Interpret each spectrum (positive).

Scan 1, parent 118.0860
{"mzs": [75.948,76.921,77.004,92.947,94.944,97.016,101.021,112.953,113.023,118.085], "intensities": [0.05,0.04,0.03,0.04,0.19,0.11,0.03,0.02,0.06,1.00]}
Ion formula probably C5H12NO2+. This scan alone may not settle the call. Observed at 6.6 min.

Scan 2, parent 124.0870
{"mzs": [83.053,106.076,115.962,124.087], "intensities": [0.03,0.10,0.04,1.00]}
Composition C6H10N3+; not identified further. This scan alone may not settle the call. Observed at 6.6 min.

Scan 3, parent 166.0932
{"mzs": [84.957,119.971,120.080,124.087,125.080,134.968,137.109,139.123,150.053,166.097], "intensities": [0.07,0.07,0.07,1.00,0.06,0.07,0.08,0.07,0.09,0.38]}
Formula: undetermined. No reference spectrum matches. Observed at 6.7 min.

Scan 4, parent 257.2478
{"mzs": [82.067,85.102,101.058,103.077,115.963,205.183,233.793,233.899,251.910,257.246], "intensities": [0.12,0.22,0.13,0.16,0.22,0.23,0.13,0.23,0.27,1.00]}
Ion formula probably C16H33O2+. Much of the strong signal is not assigned to this ion. Observed at 6.9 min.

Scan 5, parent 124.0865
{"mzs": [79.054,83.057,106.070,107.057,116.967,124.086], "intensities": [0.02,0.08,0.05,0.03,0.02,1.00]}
Ion formula probably C6H10N3+. Observed at 6.9 min.

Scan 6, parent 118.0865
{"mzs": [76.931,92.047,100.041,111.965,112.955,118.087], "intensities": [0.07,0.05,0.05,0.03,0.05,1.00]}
Ion formula probably C5H12NO2+. Observed at 7.1 min.

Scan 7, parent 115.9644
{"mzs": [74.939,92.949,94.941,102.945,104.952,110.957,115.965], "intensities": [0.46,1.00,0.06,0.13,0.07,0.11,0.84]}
Likely inorganic or metal-containing ion. Confidence 0.80. Observed at 7.1 min.

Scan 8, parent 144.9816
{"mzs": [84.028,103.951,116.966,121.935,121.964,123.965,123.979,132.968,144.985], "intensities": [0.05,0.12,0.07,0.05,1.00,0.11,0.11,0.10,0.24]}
Likely inorganic or metal-containing ion. Confidence 0.80. Observed at 7.3 min.

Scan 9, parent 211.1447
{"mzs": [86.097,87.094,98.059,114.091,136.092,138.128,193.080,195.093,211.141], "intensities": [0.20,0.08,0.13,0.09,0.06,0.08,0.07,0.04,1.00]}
Low-mass fragments fit 138.128 C9H16N+, 86.097 C5H12N+. Tentative formulas, best first: C11H19N2O2+, score 0.41. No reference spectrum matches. Observed at 7.5 min.

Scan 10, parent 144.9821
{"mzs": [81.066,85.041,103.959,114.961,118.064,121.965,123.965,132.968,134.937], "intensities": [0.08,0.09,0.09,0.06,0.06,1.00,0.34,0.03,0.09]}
Ion formula probably C5H2N2NaS+. Much of the strong signal is not assigned to this ion. Observed at 7.7 min.

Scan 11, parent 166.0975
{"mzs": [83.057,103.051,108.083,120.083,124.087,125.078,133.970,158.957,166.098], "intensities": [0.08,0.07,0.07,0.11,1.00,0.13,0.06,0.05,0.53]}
Likely formula C8H11N3O ([M+H]+, ion C8H12N3O+). This scan alone may not settle the call. Confidence 0.79. Observed at 7.8 min.
Peaks:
  m/z 166.098 precursor
  m/z 124.087 C6H10N3+
Chance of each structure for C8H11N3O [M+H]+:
  N-(2,5-dimethylpyrimidin-4-yl)acetamide, CC(=O)Nc1nc(C)ncc1C (in silico): 0.07
  CC(=O)Nc1cnc(C)nc1C (in silico): 0.03
  CC(=O)Nc1nc(C)cnc1C (in silico): 0.03
  other: 0.87

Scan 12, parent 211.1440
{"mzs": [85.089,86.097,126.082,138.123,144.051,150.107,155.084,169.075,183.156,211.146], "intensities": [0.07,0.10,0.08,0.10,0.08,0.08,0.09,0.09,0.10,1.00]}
Ion formula probably C11H19N2O2+. Observed at 8.0 min.

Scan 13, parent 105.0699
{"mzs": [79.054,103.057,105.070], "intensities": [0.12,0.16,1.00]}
Composition C8H9+; not identified further. This scan alone may not settle the call. Observed at 8.1 min.

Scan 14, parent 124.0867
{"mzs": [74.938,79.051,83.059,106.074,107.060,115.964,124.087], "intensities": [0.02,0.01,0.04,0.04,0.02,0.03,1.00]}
Ion formula probably C6H10N3+. Observed at 8.1 min.

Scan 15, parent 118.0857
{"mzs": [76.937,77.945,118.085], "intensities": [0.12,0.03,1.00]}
Composition C5H12NO2+; not identified further. This scan alone may not settle the call. Observed at 8.2 min.

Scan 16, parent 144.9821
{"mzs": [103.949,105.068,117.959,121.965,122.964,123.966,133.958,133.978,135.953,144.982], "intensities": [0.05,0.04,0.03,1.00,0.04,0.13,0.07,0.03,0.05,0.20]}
Likely inorganic or metal-containing ion. Confidence 0.80. Observed at 8.3 min.

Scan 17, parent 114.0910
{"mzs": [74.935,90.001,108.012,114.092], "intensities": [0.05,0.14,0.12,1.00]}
Ion formula probably C6H12NO+. Observed at 8.3 min.

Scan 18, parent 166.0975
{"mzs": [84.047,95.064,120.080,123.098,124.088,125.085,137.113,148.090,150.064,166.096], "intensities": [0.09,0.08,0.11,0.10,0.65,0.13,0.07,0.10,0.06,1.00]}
Likely formula C8H11N3O ([M+H]+, ion C8H12N3O+). This scan alone may not settle the call. Confidence 0.83. Observed at 8.3 min.
Peaks:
  m/z 166.096 precursor
  m/z 150.064 C7H8N3O+
  m/z 124.088 C6H10N3+
Chance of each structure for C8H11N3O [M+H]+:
  N-(2,5-dimethylpyrimidin-4-yl)acetamide, CC(=O)Nc1nc(C)ncc1C (in silico): 0.08
  CC(=O)Nc1cnc(C)nc1C (in silico): 0.04
  CC(=O)Nc1nc(C)cnc1C (in silico): 0.03
  other: 0.85

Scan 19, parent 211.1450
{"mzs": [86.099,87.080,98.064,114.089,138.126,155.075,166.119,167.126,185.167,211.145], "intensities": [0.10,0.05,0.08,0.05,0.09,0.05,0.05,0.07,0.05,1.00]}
Composition C11H19N2O2+; not identified further. Observed at 8.6 min.

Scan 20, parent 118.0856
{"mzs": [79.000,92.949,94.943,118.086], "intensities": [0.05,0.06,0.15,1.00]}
Ion formula probably C5H12NO2+. Observed at 8.7 min.

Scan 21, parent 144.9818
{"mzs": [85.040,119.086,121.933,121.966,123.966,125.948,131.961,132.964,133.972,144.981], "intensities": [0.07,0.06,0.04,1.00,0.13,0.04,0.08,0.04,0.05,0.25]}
Likely inorganic or metal-containing ion. Confidence 0.80. Observed at 8.8 min.

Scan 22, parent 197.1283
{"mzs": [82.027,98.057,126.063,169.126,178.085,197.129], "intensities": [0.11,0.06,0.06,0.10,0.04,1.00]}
Ion formula probably C10H17N2O2+. Observed at 9.1 min.

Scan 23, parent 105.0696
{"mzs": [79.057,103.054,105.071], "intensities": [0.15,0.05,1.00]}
Composition C8H9+; not identified further. This scan alone may not settle the call. Observed at 9.2 min.

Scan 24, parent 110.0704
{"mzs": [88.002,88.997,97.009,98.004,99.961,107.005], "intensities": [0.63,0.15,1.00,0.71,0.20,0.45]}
Composition C5H8N3+; not identified further. This scan alone may not settle the call. Much of the strong signal is not assigned to this ion. Observed at 9.2 min.

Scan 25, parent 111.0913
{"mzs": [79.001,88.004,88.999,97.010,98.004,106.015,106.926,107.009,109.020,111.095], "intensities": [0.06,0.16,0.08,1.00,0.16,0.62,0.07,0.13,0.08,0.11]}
Ion formula probably C6H11N2+. This scan alone may not settle the call. Much of the strong signal is not assigned to this ion. Observed at 9.3 min.

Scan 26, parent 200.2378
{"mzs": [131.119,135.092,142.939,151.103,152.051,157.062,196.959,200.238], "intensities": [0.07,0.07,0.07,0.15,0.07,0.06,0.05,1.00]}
Ion formula probably C13H30N+. Observed at 9.3 min.

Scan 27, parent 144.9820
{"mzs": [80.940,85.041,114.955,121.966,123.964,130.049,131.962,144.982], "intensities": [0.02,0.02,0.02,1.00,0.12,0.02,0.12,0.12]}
Likely inorganic or metal-containing ion. Confidence 0.80. Observed at 9.4 min.

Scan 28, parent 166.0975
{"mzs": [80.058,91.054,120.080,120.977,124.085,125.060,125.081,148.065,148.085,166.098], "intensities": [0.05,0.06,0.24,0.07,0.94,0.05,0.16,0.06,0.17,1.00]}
Likely formula C8H11N3O ([M+H]+, ion C8H12N3O+). This scan alone may not settle the call. Confidence 0.88. Observed at 9.4 min.
Peaks:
  m/z 166.098 precursor
  m/z 124.085 C6H10N3+
  m/z 91.054 C7H7+
Chance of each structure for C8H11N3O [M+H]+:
  N-(4,6-dimethylpyrimidin-2-yl)acetamide, CC(=O)Nc1nc(C)cc(C)n1: 0.15
  other: 0.85

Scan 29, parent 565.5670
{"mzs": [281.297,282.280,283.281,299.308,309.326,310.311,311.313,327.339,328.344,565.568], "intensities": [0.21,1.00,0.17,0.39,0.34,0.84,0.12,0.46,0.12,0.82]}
Likely N-[2-(hexadecanoylamino)ethyl]octadecanamide, CCCCCCCCCCCCCCCCCC(=O)NCCNC(=O)CCCCCCCCCCCCCCC or a close isomer (C36H72N2O2, [M+H]+). Confidence 0.72. Observed at 9.6 min.
Peaks:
  m/z 565.568 precursor
  m/z 327.339 C20H43N2O+
  m/z 310.311 C20H40NO+
  m/z 309.326 C20H41N2+
  m/z 282.280 C18H36NO+
  m/z 281.297 C18H37N2+
Chance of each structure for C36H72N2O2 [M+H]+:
  N-[2-(hexadecanoylamino)ethyl]octadecanamide, CCCCCCCCCCCCCCCCCC(=O)NCCNC(=O)CCCCCCCCCCCCCCC: 0.72
  other: 0.28

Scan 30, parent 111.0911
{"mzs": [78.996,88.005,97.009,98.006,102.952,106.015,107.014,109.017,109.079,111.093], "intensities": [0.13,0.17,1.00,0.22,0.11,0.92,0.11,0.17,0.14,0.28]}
Ion formula probably C6H11N2+. This scan alone may not settle the call. Much of the strong signal is not assigned to this ion. Observed at 9.6 min.

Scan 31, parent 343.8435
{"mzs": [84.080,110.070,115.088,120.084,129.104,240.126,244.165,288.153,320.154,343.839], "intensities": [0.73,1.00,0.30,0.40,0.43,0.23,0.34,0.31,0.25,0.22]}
Low-mass fragments fit 115.088 C5H11N2O+, 84.080 C5H10N+. Formula: undetermined. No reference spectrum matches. Observed at 9.7 min.

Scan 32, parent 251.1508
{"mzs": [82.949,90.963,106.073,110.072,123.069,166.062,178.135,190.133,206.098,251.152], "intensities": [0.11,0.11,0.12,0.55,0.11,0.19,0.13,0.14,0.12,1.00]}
Tentative formulas, best first: C12H19N4O2+, score 0.72. The first would be C12H18N4O2 as [M+H]+. Under C12H19N4O2+: main product ions: 190.133 C11H16N3+, 166.062 C7H8N3O2+, 110.072 C5H8N3+. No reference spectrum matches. Observed at 9.7 min.

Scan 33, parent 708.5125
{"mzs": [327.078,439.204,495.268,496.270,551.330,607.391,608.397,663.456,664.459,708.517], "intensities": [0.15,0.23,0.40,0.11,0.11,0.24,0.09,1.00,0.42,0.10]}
Mass differences fit C2H7N to 663.456. Tentative formulas, best first: C37H75NO9P+, score 0.10. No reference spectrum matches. Observed at 9.8 min.

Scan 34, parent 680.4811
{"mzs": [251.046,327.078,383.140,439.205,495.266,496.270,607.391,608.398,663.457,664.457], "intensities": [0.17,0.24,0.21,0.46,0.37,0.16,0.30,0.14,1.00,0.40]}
Tentatively Tris(2,4-di-tert-butylphenyl)phosphate, CC(C)(C)c1ccc(OP(=O)(Oc2ccc(C(C)(C)C)cc2C(C)(C)C)Oc2ccc(C(C)(C)C)cc2C(C)(C)C)c(C(C)(C)C)c1 (C42H63O4P, [M+NH4]+). Class: Organic phosphoric acids and derivatives. Confidence 0.64. Observed at 9.9 min.
Peaks:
  m/z 663.457 C42H64O4P+
  m/z 607.391 C38H56O4P+
  m/z 495.266 C30H40O4P+
  m/z 439.205 C26H32O4P+
  m/z 383.140 C22H24O4P+
Chance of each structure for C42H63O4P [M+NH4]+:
  Tris(2,4-di-tert-butylphenyl)phosphate, CC(C)(C)c1ccc(OP(=O)(Oc2ccc(C(C)(C)C)cc2C(C)(C)C)Oc2ccc(C(C)(C)C)cc2C(C)(C)C)c(C(C)(C)C)c1: 0.64
  other: 0.36

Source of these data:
Species named by the depositors: Escherichia coli
Mass spectrometer: maXis 4G
Run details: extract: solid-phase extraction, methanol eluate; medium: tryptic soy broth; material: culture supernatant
Title: AMG Bloom Attack
Keywords: bacteria, cultures, bloom
Repository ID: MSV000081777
